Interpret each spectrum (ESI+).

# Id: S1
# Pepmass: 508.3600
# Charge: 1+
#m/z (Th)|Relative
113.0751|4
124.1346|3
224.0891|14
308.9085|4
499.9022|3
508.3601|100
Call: Tentative composition C27H51NNaO6+. Estimated probability 0.80. RT = 8.6 min.
Annotated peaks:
- 224.0891 C9H15NNaO4+
- 508.3601 precursor

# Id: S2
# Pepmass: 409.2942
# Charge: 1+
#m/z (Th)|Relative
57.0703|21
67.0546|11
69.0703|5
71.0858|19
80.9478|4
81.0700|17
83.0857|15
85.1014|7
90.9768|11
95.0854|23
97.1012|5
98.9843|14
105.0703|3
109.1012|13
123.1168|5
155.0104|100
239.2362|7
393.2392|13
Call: Tentative composition C24H41O5+. This scan alone may not settle the call. Some main peaks are unassigned, so the spectrum may be mixed. RT = 7.1 min

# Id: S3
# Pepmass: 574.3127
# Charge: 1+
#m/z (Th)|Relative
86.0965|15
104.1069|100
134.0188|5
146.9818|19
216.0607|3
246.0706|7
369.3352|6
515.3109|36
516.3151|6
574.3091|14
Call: Tentatively the lipid LPC 18:2;O2 (C26H50NO9P, [M+Na]+). Another ion of the same compound would help confirm this. Estimated probability 0.85. RT = 7.6 min.
Annotated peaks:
- 86.0965 C5H12N+
- 104.1069 C5H14NO+
- 146.9818 C2H5NaO4P+
- 369.3352 C23H45O3+
- 515.3109 C25H49NaO7P+ (loss of CHNO2)
- 574.3091 precursor

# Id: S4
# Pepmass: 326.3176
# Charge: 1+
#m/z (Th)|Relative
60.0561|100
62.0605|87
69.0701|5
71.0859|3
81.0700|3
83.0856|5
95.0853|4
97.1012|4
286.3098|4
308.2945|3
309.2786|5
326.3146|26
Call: Tentative composition C19H40N3O+. This scan alone may not settle the call. Estimated probability 0.73. RT = 7.4 min.
Annotated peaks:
- 62.0605 C2H8NO+
- 69.0701 C5H9+
- 83.0856 C6H11+
- 95.0853 C7H11+
- 97.1012 C7H13+
- 286.3098 C18H40NO+ (loss of CN2)
- 326.3146 precursor

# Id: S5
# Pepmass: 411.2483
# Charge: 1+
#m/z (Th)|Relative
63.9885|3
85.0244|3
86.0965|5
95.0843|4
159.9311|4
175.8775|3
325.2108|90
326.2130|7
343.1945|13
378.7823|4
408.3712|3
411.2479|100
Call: Low-mass fragments fit 86.0965 C5H12N+. Tentative formulas, best first: C21H35N2O6+, score 0.10. RT = 8.4 min
